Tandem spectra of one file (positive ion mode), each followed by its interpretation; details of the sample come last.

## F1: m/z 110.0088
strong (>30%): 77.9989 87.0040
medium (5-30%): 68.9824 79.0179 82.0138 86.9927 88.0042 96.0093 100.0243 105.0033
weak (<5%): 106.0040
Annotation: Probably not a sample metabolite as such: magnesium adduct ion, MgC3H4NO2+. Elutes at 110 s.

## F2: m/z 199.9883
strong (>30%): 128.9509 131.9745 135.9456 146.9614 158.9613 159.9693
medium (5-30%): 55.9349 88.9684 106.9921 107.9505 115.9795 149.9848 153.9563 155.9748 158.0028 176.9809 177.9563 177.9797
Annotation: Reads as inorganic or metal-containing ion. Elutes at 114 s.

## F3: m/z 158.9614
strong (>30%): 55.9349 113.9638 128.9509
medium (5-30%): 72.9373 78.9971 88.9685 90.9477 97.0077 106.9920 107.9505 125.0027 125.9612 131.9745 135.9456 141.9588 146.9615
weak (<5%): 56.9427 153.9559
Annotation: Reads as inorganic or metal-containing ion. Elutes at 117 s.

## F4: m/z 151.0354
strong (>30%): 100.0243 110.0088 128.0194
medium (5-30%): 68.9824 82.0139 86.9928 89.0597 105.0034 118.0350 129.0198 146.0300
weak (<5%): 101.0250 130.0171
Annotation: Probably not a sample metabolite as such: magnesium adduct ion, MgC5H7N2O2+. Elutes at 119 s.

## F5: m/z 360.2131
strong (>30%): 72.0810 [C4H10N+] 86.0965 [C5H12N+] 118.0863 [C5H12NO2+] 197.1287 [C10H17N2O2+ (loss of C6H13NO4)] 215.1389 [C10H19N2O3+ (loss of C6H11NO3)]
medium (5-30%): 70.0654 [C4H8N+] 84.0444 [C4H6NO+] 84.0808 [C5H10N+] 102.0550 [C4H8NO2+] 116.0708 [C5H10NO2+] 129.0658 [C5H9N2O2+] 130.0865 [C6H12NO2+] 151.0754 [C9H11O2+] 198.1323 212.1031 [C9H14N3O3+ (loss of C7H16O3)] 216.1422 225.1236 [C11H17N2O3+ (loss of C5H13NO3)] 243.1341 [C11H19N2O4+ (loss of C5H11NO2)]
Annotation: Tentatively Glu-Ile-Val, CCC(C)C(NC(=O)C(N)CCC(=O)O)C(=O)NC(C(=O)O)C(C)C or a related isomer (C16H29N3O6, [M+H]+). Class: Polypeptides. Elutes at 120 s.
Ranked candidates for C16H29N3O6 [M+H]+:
- Glu-Ile-Val, CCC(C)C(NC(=O)C(N)CCC(=O)O)C(=O)NC(C(=O)O)C(C)C, p=0.34
- Glu-Leu-Val, CC(C)CC(NC(=O)C(N)CCC(=O)O)C(=O)NC(C(=O)O)C(C)C, p=0.09
- none of these, p=0.57

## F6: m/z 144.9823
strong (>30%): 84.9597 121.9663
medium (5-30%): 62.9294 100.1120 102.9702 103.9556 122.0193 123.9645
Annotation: Reads as inorganic or metal-containing ion. Elutes at 122 s.

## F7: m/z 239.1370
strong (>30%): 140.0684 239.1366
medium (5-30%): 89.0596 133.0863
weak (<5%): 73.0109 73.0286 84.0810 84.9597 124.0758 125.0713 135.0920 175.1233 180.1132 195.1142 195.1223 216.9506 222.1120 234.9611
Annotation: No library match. No confident formula. By mass alone: 133.0863 C6H13O3+, 89.0596 C4H9O2+, 84.0810 C5H10N+. Often a marker: 133.0863 (polyethylene glycol unit), 89.0596 (polyethylene glycol unit); isomers are possible. Elutes at 122 s.

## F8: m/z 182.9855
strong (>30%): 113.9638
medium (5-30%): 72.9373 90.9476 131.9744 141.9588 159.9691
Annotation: Reads as inorganic or metal-containing ion. Elutes at 126 s.

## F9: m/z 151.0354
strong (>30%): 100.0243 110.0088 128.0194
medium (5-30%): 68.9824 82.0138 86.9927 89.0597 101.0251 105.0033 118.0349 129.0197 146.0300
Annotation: Probably not a sample metabolite as such: magnesium adduct ion, MgC5H7N2O2+. Elutes at 131 s.

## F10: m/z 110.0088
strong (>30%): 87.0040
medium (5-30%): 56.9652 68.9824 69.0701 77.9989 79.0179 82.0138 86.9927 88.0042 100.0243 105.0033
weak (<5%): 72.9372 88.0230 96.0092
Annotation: Probably not a sample metabolite as such: magnesium adduct ion, MgC3H4NO2+. Elutes at 134 s.

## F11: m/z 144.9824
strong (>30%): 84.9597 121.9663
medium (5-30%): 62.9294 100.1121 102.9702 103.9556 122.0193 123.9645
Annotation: Reads as inorganic or metal-containing ion. Elutes at 135 s.

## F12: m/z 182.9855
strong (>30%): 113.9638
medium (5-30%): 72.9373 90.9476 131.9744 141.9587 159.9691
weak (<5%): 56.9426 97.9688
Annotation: Reads as inorganic or metal-containing ion. Elutes at 138 s.

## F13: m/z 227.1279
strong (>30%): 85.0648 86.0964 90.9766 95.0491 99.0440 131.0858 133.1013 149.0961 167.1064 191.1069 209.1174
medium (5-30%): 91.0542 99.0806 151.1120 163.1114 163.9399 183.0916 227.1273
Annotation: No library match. No confident formula. Losses from the precursor: H2O to 209.1174, 2 H2O to 191.1069, C2H4O2 to 167.1064, CH2O2 + H2O to 163.1114. By mass alone: 151.1120 C10H15O+, 149.0961 C10H13O+, 133.1013 C10H13+, 99.0806 C6H11O+, 99.0440 C5H7O2+, 95.0491 C6H7O+, 91.0542 C7H7+, 86.0964 C5H12N+, 85.0648 C5H9O+. Often a marker: 91.0542 (benzyl or tropylium), 86.0964 (leucine or isoleucine immonium); isomers are possible. Elutes at 138 s.

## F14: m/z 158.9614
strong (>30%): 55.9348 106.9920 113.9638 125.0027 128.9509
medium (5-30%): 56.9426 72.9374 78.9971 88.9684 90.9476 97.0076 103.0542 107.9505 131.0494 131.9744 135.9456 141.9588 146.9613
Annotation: Reads as inorganic or metal-containing ion. Elutes at 142 s.

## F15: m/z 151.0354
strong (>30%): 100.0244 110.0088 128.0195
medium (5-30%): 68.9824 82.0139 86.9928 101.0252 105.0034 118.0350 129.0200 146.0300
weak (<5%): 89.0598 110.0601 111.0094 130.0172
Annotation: Probably not a sample metabolite as such: magnesium adduct ion, MgC5H7N2O2+. Elutes at 153 s.

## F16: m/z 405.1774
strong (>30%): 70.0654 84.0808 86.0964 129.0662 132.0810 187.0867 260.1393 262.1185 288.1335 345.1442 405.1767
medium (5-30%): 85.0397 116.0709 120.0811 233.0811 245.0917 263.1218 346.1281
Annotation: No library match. Ranked ion formulas (unconfirmed): C19H25N4O6+ 0.13. By mass alone: 132.0810 C9H10N+, 129.0662 C5H9N2O2+, 120.0811 C8H10N+, 116.0709 C5H10NO2+, 86.0964 C5H12N+, 85.0397 C3H5N2O+, 84.0808 C5H10N+, 70.0654 C4H8N+. Often a marker: 120.0811 (phenylalanine immonium), 86.0964 (leucine or isoleucine immonium), 84.0808 (lysine or pipecolate immonium); isomers are possible. Elutes at 156 s.

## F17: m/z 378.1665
strong (>30%): 116.0707 [C5H10NO2+] 235.1077 [C12H15N2O3+ (loss of C6H9NO3)]
medium (5-30%): 70.0654 [C4H8N+] 84.0808 [C5H10N+] 120.0809 [C8H10N+] 130.0655 [C9H8N+] 175.0868 [C10H11N2O+]
weak (<5%): 86.0965 [C5H12N+] 217.0975 [C12H13N2O2+ (loss of C6H11NO4)]
Annotation: Tentatively Phe-Asp-Pro, NC(Cc1ccccc1)C(=O)NC(CC(=O)O)C(=O)N1CCCC1C(=O)O or a related isomer (C18H23N3O6, [M+H]+). Elutes at 158 s.
Ranked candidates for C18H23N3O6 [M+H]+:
- Asp-Phe-Pro, NC(CC(=O)O)C(=O)NC(Cc1ccccc1)C(=O)N1CCCC1C(=O)O, p=0.30
- Phe-Asp-Pro, NC(Cc1ccccc1)C(=O)NC(CC(=O)O)C(=O)N1CCCC1C(=O)O, p=0.13
- none of these, p=0.57

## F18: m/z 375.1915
strong (>30%): 84.0809 [C5H10N+] 86.0964 [C5H12N+] 252.1380 [C17H18NO+ (loss of C3H9NO4)] 315.1703 [C18H23N2O3+ (loss of C2H4O2)]
medium (5-30%): 70.0654 [C4H8N+] 116.0707 [C5H10NO2+] 120.0809 [C8H10N+] 130.0864 [C6H12NO2+] 132.1021 [C6H14NO2+] 180.1020 [C10H14NO2+ (loss of C10H13NO3)] 186.0917 [C12H12NO+ (loss of C8H15NO4)] 224.1432 [C16H18N+ (loss of C4H9NO5)] 297.1598 [C18H21N2O2+ (loss of C2H6O3)] 312.1593 [C19H22NO3+ (loss of CH5NO2)] 316.1736 321.0706 339.1706 [C20H23N2O3+ (loss of 2 H2O)] 375.1913 [C20H27N2O5+ (precursor)]
Annotation: C20H27N2O5+; most likely C20H26N2O5 as [M+H]+. No structure assigned. This scan alone may not settle the call. Elutes at 160 s.

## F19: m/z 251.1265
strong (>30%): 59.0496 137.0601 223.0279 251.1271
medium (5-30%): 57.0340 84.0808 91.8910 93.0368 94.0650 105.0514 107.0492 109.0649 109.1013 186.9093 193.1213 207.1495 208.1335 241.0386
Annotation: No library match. No confident formula. By mass alone: 137.0601 C8H9O2+, 109.1013 C8H13+, 109.0649 C7H9O+, 107.0492 C7H7O+, 94.0650 C6H8N+, 84.0808 C5H10N+, 59.0496 C3H7O+, 57.0340 C3H5O+. Often a marker: 84.0808 (lysine or pipecolate immonium); isomers are possible. Elutes at 163 s.

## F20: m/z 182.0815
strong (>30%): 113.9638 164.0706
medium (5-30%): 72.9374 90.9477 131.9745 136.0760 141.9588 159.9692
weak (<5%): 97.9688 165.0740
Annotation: Best ion formula, uncertain: C9H12NO3+. Much of the strong signal is not assigned to this ion. Elutes at 163 s.

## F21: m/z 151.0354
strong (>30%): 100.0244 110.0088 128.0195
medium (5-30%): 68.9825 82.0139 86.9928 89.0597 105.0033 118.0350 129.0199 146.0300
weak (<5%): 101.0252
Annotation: Probably not a sample metabolite as such: magnesium adduct ion, MgC5H7N2O2+. Elutes at 164 s.

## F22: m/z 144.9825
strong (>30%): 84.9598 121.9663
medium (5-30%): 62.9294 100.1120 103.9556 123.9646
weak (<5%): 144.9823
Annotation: Reads as inorganic or metal-containing ion. Elutes at 165 s.

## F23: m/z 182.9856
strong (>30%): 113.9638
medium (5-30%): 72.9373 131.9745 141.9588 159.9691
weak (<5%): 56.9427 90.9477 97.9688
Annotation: Reads as inorganic or metal-containing ion. Elutes at 165 s.

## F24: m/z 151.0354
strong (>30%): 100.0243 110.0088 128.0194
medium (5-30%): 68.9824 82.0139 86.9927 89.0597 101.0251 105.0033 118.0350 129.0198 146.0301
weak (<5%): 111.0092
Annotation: Probably not a sample metabolite as such: magnesium adduct ion, MgC5H7N2O2+. Elutes at 175 s.

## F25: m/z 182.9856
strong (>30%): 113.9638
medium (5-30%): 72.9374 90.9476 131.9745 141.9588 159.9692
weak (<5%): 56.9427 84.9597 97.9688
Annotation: Reads as inorganic or metal-containing ion. Elutes at 178 s.

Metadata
Species: Homo sapiens
Acquired on: Q Exactive
Study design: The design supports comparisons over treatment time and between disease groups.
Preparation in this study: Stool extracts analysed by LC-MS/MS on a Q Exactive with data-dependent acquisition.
This injection: clinical group: Crohn's disease; time: week 4; material: feces
Study: Untargeted Metabolomics Samples UCSD
MassIVE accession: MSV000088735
